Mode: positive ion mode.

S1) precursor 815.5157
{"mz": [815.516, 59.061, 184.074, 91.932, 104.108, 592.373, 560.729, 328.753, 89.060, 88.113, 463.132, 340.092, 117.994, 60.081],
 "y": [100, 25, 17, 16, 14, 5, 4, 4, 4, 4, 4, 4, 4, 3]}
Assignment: Small ions: 104.108 C5H14NO+, 89.060 C4H9O2+, 59.061 C2H7N2+. Possible markers: 104.108 (choline), 89.060 (polyethylene glycol unit). No confident formula. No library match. Retention time: 183 s.

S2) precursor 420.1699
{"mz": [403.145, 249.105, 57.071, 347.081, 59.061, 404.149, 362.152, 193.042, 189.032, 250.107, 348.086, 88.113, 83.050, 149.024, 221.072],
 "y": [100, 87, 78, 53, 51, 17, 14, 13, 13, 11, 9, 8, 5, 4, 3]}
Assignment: Precursor loses NH3 to 403.145. Small ions: 88.113 C5H14N+, 59.061 C2H7N2+, 57.071 C4H9+. Ranked ion formulas (unconfirmed): C21H27ClN3O4+ (score 0.09, explains 93%). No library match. Retention time: 183 s.

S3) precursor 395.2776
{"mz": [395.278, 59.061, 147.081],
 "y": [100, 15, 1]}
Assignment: Composition C21H40NaO5+; not identified further. Another ion of the same compound would help confirm this. Retention time: 183 s.

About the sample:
Source: Homo sapiens
Acquired on: Q-Exactive
Preparation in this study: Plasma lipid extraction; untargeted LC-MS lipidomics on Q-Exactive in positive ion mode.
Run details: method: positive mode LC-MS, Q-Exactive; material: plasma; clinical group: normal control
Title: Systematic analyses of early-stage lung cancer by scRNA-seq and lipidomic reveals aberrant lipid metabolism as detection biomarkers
